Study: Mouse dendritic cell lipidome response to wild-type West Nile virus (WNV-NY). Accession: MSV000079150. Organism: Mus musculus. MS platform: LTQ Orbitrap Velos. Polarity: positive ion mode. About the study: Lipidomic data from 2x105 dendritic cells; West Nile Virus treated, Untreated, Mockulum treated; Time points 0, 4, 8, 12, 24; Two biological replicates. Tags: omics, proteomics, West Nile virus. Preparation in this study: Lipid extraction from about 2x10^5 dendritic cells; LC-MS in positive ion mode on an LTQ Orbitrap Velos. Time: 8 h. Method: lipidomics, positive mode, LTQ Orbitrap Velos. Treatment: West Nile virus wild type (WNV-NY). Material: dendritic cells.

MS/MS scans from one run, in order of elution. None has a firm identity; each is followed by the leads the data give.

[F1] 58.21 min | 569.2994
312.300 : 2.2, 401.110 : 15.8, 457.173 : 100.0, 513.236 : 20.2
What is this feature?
Neutral losses: C4H8 to 513.236. Tentative formulas, best first: C29H45O11+, score 0.31.

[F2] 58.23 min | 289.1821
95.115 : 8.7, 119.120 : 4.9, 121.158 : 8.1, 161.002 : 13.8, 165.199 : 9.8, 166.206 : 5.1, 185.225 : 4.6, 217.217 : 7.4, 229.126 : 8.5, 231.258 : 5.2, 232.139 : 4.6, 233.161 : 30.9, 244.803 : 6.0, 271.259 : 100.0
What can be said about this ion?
Best ion formula, uncertain: C18H25O3+. This scan alone may not settle the call. Some main peaks are unassigned, so the spectrum may be mixed.

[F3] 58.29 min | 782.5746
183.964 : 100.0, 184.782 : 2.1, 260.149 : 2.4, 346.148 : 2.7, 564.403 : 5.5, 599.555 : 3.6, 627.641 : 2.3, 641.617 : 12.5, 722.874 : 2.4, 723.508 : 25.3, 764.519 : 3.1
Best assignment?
Best ion formula, uncertain: C44H81NO8P+. This scan alone may not settle the call.

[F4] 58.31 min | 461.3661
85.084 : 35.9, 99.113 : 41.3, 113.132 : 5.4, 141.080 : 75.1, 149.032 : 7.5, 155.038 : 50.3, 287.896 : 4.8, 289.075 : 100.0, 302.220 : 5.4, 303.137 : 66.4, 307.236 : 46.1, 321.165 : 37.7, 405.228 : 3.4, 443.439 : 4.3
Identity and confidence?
Best ion formula, uncertain: C29H49O4+. This scan alone may not settle the call. Some main peaks are unassigned, so the spectrum may be mixed.

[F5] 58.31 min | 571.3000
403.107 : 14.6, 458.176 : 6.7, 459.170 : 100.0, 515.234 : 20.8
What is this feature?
[M+Na]+ of C27H50O7P2; a weak lead is Belfosdil, CCCCOP(=O)(CC(CCOc1ccccc1)CP(=O)(OCCCC)OCCCC)OCCCC or something close to it. Confidence 0.64.
Peak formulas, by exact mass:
- 515.234: C23H42NaO7P2+ (C4H8 lost)
- 459.170: C19H34NaO7P2+ (C8H16 lost)
- 403.107: C15H26NaO7P2+ (C12H24 lost)
Possible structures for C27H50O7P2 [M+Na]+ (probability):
- 0.29 Belfosdil, CCCCOP(=O)(CC(CCOc1ccccc1)CP(=O)(OCCCC)OCCCC)OCCCC
- 0.71 something else

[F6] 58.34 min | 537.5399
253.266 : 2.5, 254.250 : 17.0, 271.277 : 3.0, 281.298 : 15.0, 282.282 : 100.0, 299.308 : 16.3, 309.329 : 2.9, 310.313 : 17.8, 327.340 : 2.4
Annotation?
Likely formula C34H68N2O2 ([M+H]+, ion C34H69N2O2+). Confidence 0.99.
Peak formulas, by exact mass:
- 310.313: C20H40NO+
- 299.308: C18H39N2O+
- 282.282: C18H36NO+
- 281.298: C18H37N2+
- 254.250: C16H32NO+
Possible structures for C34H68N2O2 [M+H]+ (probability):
- 0.30 N-[2-(hexadecanoylamino)ethyl]hexadecanamide, CCCCCCCCCCCCCCCC(=O)NCCNC(=O)CCCCCCCCCCCCCCC
- 0.04 CCCCCCCCCCCCCCCCCC(=O)NCCNC(=O)CCCCCCCCCCCCC (in silico)
- 0.66 something else

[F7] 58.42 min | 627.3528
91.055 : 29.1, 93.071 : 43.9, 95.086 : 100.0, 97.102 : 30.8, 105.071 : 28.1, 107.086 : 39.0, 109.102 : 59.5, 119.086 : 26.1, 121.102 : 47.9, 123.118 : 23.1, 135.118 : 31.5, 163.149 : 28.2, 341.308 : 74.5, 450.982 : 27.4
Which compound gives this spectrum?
Fragments with one fitting formula: 163.149 C12H19+, 135.118 C10H15+, 123.118 C9H15+, 121.102 C9H13+, 119.086 C9H11+, 109.102 C8H13+, 107.086 C8H11+, 105.071 C8H9+, 97.102 C7H13+, 95.086 C7H11+, 93.071 C7H9+, 91.055 C7H7+. Possible markers: 91.055 (benzyl or tropylium). Tentative formulas, best first: C43H47O4+, score 0.16; C31H51N2O11+, score 0.10.

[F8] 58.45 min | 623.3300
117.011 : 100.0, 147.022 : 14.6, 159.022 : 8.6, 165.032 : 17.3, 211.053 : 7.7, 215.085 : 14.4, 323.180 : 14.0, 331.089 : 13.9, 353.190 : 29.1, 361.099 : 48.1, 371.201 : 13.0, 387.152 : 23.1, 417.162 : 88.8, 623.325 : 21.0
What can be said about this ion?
Tentative formulas, best first: C33H53O7P2+, score 0.27.

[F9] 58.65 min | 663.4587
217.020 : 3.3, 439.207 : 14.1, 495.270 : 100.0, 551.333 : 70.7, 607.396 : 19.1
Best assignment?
Likely Tris(2,4-di-tert-butylphenyl)phosphate, CC(C)(C)c1ccc(OP(=O)(Oc2ccc(C(C)(C)C)cc2C(C)(C)C)Oc2ccc(C(C)(C)C)cc2C(C)(C)C)c(C(C)(C)C)c1 (C42H63O4P, [M+H]+). Confidence 0.80.
Peak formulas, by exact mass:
- 607.396: C38H56O4P+ (C4H8 lost)
- 551.333: C34H48O4P+ (C8H16 lost)
- 495.270: C30H40O4P+ (C12H24 lost)
- 439.207: C26H32O4P+
Possible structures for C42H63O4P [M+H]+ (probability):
- 0.80 Tris(2,4-di-tert-butylphenyl)phosphate, CC(C)(C)c1ccc(OP(=O)(Oc2ccc(C(C)(C)C)cc2C(C)(C)C)Oc2ccc(C(C)(C)C)cc2C(C)(C)C)c(C(C)(C)C)c1
- 0.04 tris(3,5-ditert-butylphenyl) phosphate, CC(C)(C)c1cc(OP(=O)(Oc2cc(C(C)(C)C)cc(C(C)(C)C)c2)Oc2cc(C(C)(C)C)cc(C(C)(C)C)c2)cc(C(C)(C)C)c1
- 0.16 something else

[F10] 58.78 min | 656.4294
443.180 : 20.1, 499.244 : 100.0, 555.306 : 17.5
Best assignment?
Tentative formulas, best first: C31H62NO13+, score 0.18.

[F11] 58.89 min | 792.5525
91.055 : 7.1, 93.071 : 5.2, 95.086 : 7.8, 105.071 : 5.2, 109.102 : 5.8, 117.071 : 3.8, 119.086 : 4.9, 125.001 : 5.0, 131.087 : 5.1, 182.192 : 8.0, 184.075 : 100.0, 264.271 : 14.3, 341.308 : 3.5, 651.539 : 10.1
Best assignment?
Fragments with one fitting formula: 131.087 C10H11+, 109.102 C8H13+, 105.071 C8H9+, 95.086 C7H11+, 93.071 C7H9+, 91.055 C7H7+.

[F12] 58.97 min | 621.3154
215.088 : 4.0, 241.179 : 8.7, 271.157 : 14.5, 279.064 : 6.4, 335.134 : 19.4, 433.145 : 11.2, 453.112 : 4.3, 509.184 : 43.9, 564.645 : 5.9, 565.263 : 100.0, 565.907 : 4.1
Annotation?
The ion is C33H51O7P2+. This scan alone may not settle the call.

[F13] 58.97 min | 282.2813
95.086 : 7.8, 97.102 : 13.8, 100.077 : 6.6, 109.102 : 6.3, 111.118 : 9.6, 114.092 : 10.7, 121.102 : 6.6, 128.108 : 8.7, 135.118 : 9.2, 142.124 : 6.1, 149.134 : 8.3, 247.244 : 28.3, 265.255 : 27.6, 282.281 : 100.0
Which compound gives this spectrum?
Tentatively the lipid FA 18:1 amide (C18H35NO, [M+H]+). Confidence 0.50.
Peak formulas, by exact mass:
- 282.281: precursor
- 265.255: C18H33O+ (NH3 lost)
- 247.244: C18H31+ (H2O + NH3 lost)
- 149.134: C11H17+ (C7H19NO lost)
- 142.124: C8H16NO+ (C10H20 lost)
- 135.118: C10H15+ (C8H21NO lost)
- 128.108: C7H14NO+ (C11H22 lost)
- 121.102: C9H13+ (C9H23NO lost)
- 114.092: C6H12NO+ (C12H24 lost)
- 111.118: C8H15+ (C10H21NO lost)
- 109.102: C8H13+ (C10H23NO lost)
- 100.077: C5H10NO+ (C13H26 lost)
- 97.102: C7H13+ (C11H23NO lost)
- 95.086: C7H11+ (C11H25NO lost)

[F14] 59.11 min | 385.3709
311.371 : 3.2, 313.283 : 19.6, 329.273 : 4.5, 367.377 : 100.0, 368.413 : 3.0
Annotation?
Best ion formula, uncertain: C24H49O3+. Another ion of the same compound would help confirm this. Some main peaks are unassigned, so the spectrum may be mixed.

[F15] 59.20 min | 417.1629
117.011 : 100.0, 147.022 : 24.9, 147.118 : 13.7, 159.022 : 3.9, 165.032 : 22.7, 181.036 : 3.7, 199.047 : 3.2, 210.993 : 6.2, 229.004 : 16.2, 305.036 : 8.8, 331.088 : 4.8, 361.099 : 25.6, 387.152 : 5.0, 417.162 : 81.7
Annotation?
[M+H]+ of C19H30O6P2; a weak lead is CC(C)(C)c1ccc(OP2OCC3(COP(O)OC3)CO2)c(C(C)(C)C)c1 or something close to it. Confidence 0.52.
Peak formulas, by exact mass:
- 417.162: precursor
- 387.152: C18H29O5P2+ (CH2O lost)
- 361.099: C15H23O6P2+ (C4H8 lost)
- 331.088: C14H21O5P2+ (C5H10O lost)
- 305.036: C11H15O6P2+ (C8H16 lost)
- 229.004: C5H11O6P2+ (C14H20 lost)
- 210.993: C5H9O5P2+
- 147.118: C11H15+
- 147.022: C5H8O3P+
Possible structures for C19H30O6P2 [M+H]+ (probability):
- 0.35 CC(C)(C)c1ccc(OP2OCC3(COP(O)OC3)CO2)c(C(C)(C)C)c1
- 0.03 CC(C)(C)c1cccc(C(C)(C)C)c1OP1OCC2(COP(O)OC2)CO1 (in silico)
- 0.62 something else

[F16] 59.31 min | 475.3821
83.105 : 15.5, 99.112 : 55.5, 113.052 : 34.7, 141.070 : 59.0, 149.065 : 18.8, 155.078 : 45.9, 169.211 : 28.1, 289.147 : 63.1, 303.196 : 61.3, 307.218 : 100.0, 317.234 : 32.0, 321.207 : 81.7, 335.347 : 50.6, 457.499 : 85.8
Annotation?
Best ion formula, uncertain: C30H51O4+. This scan alone may not settle the call. Some main peaks are unassigned, so the spectrum may be mixed.

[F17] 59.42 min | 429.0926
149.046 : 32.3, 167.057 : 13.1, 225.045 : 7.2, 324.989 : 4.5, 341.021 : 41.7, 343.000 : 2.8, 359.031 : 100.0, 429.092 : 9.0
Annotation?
Reads as siloxane background ion. Confidence 0.95.

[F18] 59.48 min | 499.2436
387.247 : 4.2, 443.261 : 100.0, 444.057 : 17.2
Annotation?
Best ion formula, uncertain: C32H36O3P+. This scan alone may not settle the call.

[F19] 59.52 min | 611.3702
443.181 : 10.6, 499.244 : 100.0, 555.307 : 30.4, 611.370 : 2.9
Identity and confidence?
Best ion formula, uncertain: C40H52O3P+. Class: Benzene and substituted derivatives. Confidence 0.66.
Peak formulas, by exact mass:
- 611.370: precursor
- 555.307: C36H44O3P+ (C4H8 lost)
- 499.244: C32H36O3P+ (C8H16 lost)
- 443.181: C28H28O3P+ (C12H24 lost)
Possible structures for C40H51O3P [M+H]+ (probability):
- 0.10 CC(C)(C)c1ccc(OP(Oc2ccc(-c3ccccc3)cc2)Oc2ccc(C(C)(C)C)cc2C(C)(C)C)c(C(C)(C)C)c1 (in silico)
- 0.90 something else

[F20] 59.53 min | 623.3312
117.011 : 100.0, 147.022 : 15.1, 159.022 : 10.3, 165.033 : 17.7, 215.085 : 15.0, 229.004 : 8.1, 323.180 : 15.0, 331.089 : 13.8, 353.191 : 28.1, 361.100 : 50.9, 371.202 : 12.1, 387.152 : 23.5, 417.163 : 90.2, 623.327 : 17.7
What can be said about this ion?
Tentative formulas, best first: C33H53O7P2+, score 0.72. If right, neutral C33H52O7P2, [M+H]+. Assuming C33H53O7P2+: peaks explained: 417.163 C19H31O6P2+, 387.152 C18H29O5P2+, 361.100 C15H23O6P2+, 353.191 C19H30O4P+, 331.089 C14H21O5P2+, 323.180 C18H28O3P+, 229.004 C5H11O6P2+, 215.085 C10H16O3P+, 165.033 C5H10O4P+, 159.022 C6H8O3P+, 147.022 C5H8O3P+.

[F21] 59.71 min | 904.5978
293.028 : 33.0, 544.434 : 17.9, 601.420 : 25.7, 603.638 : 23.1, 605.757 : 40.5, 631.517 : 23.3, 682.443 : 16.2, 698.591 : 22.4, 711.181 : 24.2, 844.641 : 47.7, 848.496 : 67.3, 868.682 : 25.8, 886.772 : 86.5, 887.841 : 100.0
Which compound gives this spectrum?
Best ion formula, uncertain: C47H87NO13P+. Some main peaks are unassigned, so the spectrum may be mixed.

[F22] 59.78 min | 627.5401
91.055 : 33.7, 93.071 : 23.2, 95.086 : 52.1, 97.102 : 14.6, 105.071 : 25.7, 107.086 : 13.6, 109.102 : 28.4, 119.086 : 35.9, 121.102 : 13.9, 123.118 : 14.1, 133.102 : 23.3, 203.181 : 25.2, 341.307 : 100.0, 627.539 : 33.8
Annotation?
Best ion formula, uncertain: C41H71O4+.
Peak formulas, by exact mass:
- 627.539: precursor
- 341.307: C21H41O3+
- 203.181: C15H23+
- 133.102: C10H13+
- 123.118: C9H15+
- 121.102: C9H13+
- 119.086: C9H11+
- 109.102: C8H13+
- 107.086: C8H11+
- 105.071: C8H9+
- 97.102: C7H13+
- 95.086: C7H11+
- 93.071: C7H9+
- 91.055: C7H7+

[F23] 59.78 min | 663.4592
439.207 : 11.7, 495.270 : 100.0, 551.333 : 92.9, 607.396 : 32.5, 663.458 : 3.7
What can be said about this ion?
Likely Tris(2,4-di-tert-butylphenyl)phosphate, CC(C)(C)c1ccc(OP(=O)(Oc2ccc(C(C)(C)C)cc2C(C)(C)C)Oc2ccc(C(C)(C)C)cc2C(C)(C)C)c(C(C)(C)C)c1 (C42H63O4P, [M+H]+). Confidence 0.80.
Peak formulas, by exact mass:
- 663.458: precursor
- 607.396: C38H56O4P+ (C4H8 lost)
- 551.333: C34H48O4P+ (C8H16 lost)
- 495.270: C30H40O4P+ (C12H24 lost)
- 439.207: C26H32O4P+
Possible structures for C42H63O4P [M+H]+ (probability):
- 0.80 Tris(2,4-di-tert-butylphenyl)phosphate, CC(C)(C)c1ccc(OP(=O)(Oc2ccc(C(C)(C)C)cc2C(C)(C)C)Oc2ccc(C(C)(C)C)cc2C(C)(C)C)c(C(C)(C)C)c1
- 0.04 tris(3,5-ditert-butylphenyl) phosphate, CC(C)(C)c1cc(OP(=O)(Oc2cc(C(C)(C)C)cc(C(C)(C)C)c2)Oc2cc(C(C)(C)C)cc(C(C)(C)C)c2)cc(C(C)(C)C)c1
- 0.16 something else

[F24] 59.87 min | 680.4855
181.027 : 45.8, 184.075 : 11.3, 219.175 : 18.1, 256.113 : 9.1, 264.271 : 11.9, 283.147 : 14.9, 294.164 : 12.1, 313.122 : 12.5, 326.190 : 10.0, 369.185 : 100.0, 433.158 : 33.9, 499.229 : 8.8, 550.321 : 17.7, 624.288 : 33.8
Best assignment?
Best ion formula, uncertain: C42H67NO4P+. The call may need more than this one scan.

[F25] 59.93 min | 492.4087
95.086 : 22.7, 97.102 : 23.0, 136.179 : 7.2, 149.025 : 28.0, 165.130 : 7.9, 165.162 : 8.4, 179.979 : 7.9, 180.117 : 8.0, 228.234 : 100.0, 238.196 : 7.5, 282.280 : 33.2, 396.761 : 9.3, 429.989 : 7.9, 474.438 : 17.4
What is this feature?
Best ion formula, uncertain: C30H54NO4+. Confidence 0.79.
Peak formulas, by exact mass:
- 228.234: C14H30NO+
- 149.025: C8H5O3+
- 97.102: C7H13+
- 95.086: C7H11+

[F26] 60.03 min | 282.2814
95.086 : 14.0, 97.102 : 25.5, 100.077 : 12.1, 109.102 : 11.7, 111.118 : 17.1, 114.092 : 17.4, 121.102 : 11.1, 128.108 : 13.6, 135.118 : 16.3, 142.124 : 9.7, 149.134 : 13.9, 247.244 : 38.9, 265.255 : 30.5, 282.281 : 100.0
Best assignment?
Tentatively the lipid FA 18:1 amide (C18H35NO, [M+H]+). Confidence 0.53.
Peak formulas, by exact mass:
- 282.281: precursor
- 265.255: C18H33O+ (NH3 lost)
- 247.244: C18H31+ (H2O + NH3 lost)
- 149.134: C11H17+ (C7H19NO lost)
- 142.124: C8H16NO+ (C10H20 lost)
- 135.118: C10H15+ (C8H21NO lost)
- 128.108: C7H14NO+ (C11H22 lost)
- 121.102: C9H13+ (C9H23NO lost)
- 114.092: C6H12NO+ (C12H24 lost)
- 111.118: C8H15+ (C10H21NO lost)
- 109.102: C8H13+ (C10H23NO lost)
- 100.077: C5H10NO+ (C13H26 lost)
- 97.102: C7H13+ (C11H23NO lost)
- 95.086: C7H11+ (C11H25NO lost)

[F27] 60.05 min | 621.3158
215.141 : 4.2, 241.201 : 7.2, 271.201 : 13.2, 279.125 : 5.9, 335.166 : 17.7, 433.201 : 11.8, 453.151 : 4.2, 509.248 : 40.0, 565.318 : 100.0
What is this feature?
The ion is C33H51O7P2+. This scan alone may not settle the call.

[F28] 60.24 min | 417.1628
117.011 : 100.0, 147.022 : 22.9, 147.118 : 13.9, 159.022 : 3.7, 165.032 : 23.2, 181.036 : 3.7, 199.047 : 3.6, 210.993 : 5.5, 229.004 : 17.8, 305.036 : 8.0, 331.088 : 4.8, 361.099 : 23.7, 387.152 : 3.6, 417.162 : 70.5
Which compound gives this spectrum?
[M+H]+ of C19H30O6P2; a weak lead is CC(C)(C)c1ccc(OP2OCC3(COP(O)OC3)CO2)c(C(C)(C)C)c1 or something close to it. Confidence 0.52.
Peak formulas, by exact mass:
- 417.162: precursor
- 361.099: C15H23O6P2+ (C4H8 lost)
- 331.088: C14H21O5P2+ (C5H10O lost)
- 305.036: C11H15O6P2+ (C8H16 lost)
- 229.004: C5H11O6P2+ (C14H20 lost)
- 210.993: C5H9O5P2+
- 147.118: C11H15+
- 147.022: C5H8O3P+
Possible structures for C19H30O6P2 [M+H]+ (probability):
- 0.35 CC(C)(C)c1ccc(OP2OCC3(COP(O)OC3)CO2)c(C(C)(C)C)c1
- 0.03 CC(C)(C)c1cccc(C(C)(C)C)c1OP1OCC2(COP(O)OC2)CO1 (in silico)
- 0.62 something else

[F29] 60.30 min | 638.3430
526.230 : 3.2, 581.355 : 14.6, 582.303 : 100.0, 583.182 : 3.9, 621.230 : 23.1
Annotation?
Best ion formula, uncertain: C33H54NO7P2+. Another ion of the same compound would help confirm this. Some main peaks are unassigned, so the spectrum may be mixed.
